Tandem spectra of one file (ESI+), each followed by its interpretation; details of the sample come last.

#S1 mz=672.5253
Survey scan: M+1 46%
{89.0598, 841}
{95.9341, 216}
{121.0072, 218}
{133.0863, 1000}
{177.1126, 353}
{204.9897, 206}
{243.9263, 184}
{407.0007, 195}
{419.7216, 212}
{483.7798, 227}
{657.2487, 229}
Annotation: Tentative composition C34H74NO11+. Estimated probability 0.69. Elutes at 25.4 min. CE 30.
Ranked candidates for C34H70O11 [M+NH4]+: CCCCCCCCCCCCCCOCCOCCOCCOCCOCCOCCOCCOCCOCCOCCO, p=16%; CCCCCCCOCCOCCOCCOCCOCCOCCOCCOCCOCCOCCOCCCCCCC, p=4%; CCCCCCCCOCCOCCOCCOCCOCCOCCOCCOCCOCCOCCOCCCCCC, p=4%; none of these, p=76%
Peaks: 89.0598 C4H9O2+; 133.0863 C6H13O3+; 177.1126 C8H17O4+

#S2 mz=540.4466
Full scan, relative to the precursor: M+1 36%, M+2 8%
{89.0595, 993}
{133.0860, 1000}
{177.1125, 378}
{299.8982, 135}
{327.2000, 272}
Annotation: Tentatively CCCCCCCCCCCCCCOCCOCCOCCOCCOCCOCCOCCO or a related isomer (C28H58O8, [M+NH4]+). Class: Organooxygen compounds. Estimated probability 0.60. Elutes at 25.4 min. CE 30.
Ranked candidates for C28H58O8 [M+NH4]+: CCCCCCCCCCCCCCOCCOCCOCCOCCOCCOCCOCCO, p=60%; none of these, p=40%
Peaks: 327.2000 C14H31O8+

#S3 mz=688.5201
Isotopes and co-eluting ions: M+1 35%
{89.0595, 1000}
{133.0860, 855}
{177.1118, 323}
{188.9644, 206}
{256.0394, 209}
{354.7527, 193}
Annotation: Likely formula C34H70O12 ([M+NH4]+, ion C34H74NO12+). Class: Organooxygen compounds. Estimated probability 0.84. Elutes at 25.4 min. CE 30.
Ranked candidates for C34H70O12 [M+NH4]+: CCCCCCCCCCCCOCCOCCOCCOCCOCCOCCOCCOCCOCCOCCOCCO, p=36%; CCCCCCCCCCC(C)OCCOCCOCCOCCOCCOCCOCCOCCOCCOCCOCCO (in silico), p=4%; none of these, p=60%
Peaks: 89.0595 C4H9O2+; 133.0860 C6H13O3+; 177.1118 C8H17O4+

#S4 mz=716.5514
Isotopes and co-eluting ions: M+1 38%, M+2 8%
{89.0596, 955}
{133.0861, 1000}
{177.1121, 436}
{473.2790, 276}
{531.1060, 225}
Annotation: Likely formula C36H74O12 ([M+NH4]+, ion C36H78NO12+). Estimated probability 0.72. Elutes at 25.4 min. CE 30.
Peaks: 89.0596 C4H9O2+; 133.0861 C6H13O3+; 177.1121 C8H17O4+

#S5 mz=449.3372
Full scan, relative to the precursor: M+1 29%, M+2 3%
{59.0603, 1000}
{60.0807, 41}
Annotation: Tentative composition C26H45N2O4+. Estimated probability 0.52. Elutes at 25.4 min. CE 30.
Peaks: 59.0603 C2H7N2+; 60.0807 C3H10N+

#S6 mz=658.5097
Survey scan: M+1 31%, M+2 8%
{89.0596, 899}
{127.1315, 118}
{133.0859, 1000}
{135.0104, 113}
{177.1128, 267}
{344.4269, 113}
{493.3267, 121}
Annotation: Likely formula C33H68O11 ([M+NH4]+, ion C33H72NO11+). Class: Organooxygen compounds. Estimated probability 0.76. Elutes at 25.4 min. CE 30.
Ranked candidates for C33H68O11 [M+NH4]+: C13-Alcohol-10-ethoxylate, CCCCCCCCCCCCCOCCOCCOCCOCCOCCOCCOCCOCCOCCOCCO, p=23%; CCCCCCCCCCCC(C)OCCOCCOCCOCCOCCOCCOCCOCCOCCOCCO, p=20%; CC(C)CCCCCCCCCCOCCOCCOCCOCCOCCOCCOCCOCCOCCOCCO, p=5%; none of these, p=52%
Peaks: 89.0596 C4H9O2+; 133.0859 C6H13O3+; 177.1128 C8H17O4+

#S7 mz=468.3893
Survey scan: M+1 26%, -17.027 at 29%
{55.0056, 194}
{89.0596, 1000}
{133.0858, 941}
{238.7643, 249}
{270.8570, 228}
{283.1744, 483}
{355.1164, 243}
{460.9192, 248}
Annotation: Likely formula C24H50O7 ([M+NH4]+, ion C24H54NO7+). Class: Organooxygen compounds. Estimated probability 0.74. Elutes at 25.4 min. CE 30.
Ranked candidates for C24H50O7 [M+NH4]+: Hexaethylene glycol monododecyl ether, CCCCCCCCCCCCOCCOCCOCCOCCOCCOCCO, p=14%; CCCCCCCCCCC(C)OCCOCCOCCOCCOCCOCCO (in silico), p=10%; CC(C)CC(C)CC(CC(C)C)OCCOCCOCCOCCOCCOCCO, p=5%; none of these, p=71%
Peaks: 283.1744 C12H27O7+

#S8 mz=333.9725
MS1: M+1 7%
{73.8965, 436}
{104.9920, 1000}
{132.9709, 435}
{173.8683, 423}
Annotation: Reads as inorganic or metal-containing ion. Estimated probability 0.65. Elutes at 25.4 min. CE 30.

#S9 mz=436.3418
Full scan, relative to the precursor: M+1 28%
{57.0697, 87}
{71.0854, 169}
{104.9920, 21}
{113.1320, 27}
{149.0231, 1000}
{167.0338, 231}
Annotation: Likely formula C26H42O4 ([M+NH4]+, ion C26H46NO4+). Class: Benzene and substituted derivatives. Estimated probability 0.93. Elutes at 25.4 min. CE 30.
Ranked candidates for C26H42O4 [M+NH4]+: Dinonyl phthalate, CCCCCCCCCOC(=O)c1ccccc1C(=O)OCCCCCCCCC, p=11%; Octyl decyl phthalate, CCCCCCCCCCOC(=O)c1ccccc1C(=O)OCCCCCCCC, p=5%; 1-O-heptyl 2-O-undecyl benzene-1,2-dicarboxylate, CCCCCCCCCCCOC(=O)c1ccccc1C(=O)OCCCCCCC, p=4%; bis(2-ethylheptyl) benzene-1,2-dicarboxylate, CCCCCC(CC)COC(=O)c1ccccc1C(=O)OCC(CC)CCCCC, p=3%; none of these, p=77%
Peaks: 57.0697 C4H9+; 71.0854 C5H11+; 149.0231 C8H5O3+; 167.0338 C8H7O4+

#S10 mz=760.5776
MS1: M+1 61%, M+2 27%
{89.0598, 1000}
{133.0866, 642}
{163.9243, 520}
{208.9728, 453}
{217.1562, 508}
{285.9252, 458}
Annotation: Tentative composition C38H82NO13+. Much of the strong signal is not assigned to this ion. Elutes at 25.4 min. CE 30.

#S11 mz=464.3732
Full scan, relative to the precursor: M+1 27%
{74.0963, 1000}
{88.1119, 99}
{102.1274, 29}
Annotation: Tentative composition C28H50NO4+. Estimated probability 0.85. Elutes at 25.4 min. CE 30.
Peaks: 74.0963 C4H12N+; 88.1119 C5H14N+

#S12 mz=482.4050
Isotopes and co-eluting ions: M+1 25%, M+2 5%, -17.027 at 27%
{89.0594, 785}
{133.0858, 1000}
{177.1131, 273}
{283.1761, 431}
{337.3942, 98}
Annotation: Tentatively CCCCCCCCCCCCCOCCOCCOCCOCCOCCOCCO or a related isomer (C25H52O7, [M+NH4]+). Class: Organooxygen compounds. Estimated probability 0.52. Elutes at 25.4 min. CE 30.
Ranked candidates for C25H52O7 [M+NH4]+: CCCCCCCCCCCCCOCCOCCOCCOCCOCCOCCO, p=32%; none of these, p=68%

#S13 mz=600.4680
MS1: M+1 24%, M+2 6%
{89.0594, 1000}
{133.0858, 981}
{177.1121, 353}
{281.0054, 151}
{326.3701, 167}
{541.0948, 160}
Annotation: [M+NH4]+ of C30H62O10; probably Polidocanol, CCCCCCCCCCCCOCCOCCOCCOCCOCCOCCOCCOCCOCCO or a near isomer. Class: Organooxygen compounds. Estimated probability 0.85. Elutes at 25.4 min. CE 30.
Ranked candidates for C30H62O10 [M+NH4]+: Polidocanol, CCCCCCCCCCCCOCCOCCOCCOCCOCCOCCOCCOCCOCCO, p=85%; none of these, p=15%
Peaks: 89.0594 C4H9O2+; 133.0858 C6H13O3+; 177.1121 C8H17O4+

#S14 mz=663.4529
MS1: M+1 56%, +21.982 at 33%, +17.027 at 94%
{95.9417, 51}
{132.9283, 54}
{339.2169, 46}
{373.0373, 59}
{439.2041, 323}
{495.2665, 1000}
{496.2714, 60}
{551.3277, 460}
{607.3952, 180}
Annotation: Likely Tris(2,4-di-tert-butylphenyl)phosphate, CC(C)(C)c1ccc(OP(=O)(Oc2ccc(C(C)(C)C)cc2C(C)(C)C)Oc2ccc(C(C)(C)C)cc2C(C)(C)C)c(C(C)(C)C)c1 (C42H63O4P, [M+H]+). Elutes at 25.4 min. CE 30.

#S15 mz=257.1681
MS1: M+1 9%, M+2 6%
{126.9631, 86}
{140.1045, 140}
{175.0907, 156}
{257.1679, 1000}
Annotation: Tentative composition C13H25N2OS+. A better scan would help confirm this. Elutes at 25.4 min. CE 30.

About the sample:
Acquired on: Thermo Orbitrap ID-X Tribrid
Method: positive mode lipidomics, C18
Run type: pooled QC
This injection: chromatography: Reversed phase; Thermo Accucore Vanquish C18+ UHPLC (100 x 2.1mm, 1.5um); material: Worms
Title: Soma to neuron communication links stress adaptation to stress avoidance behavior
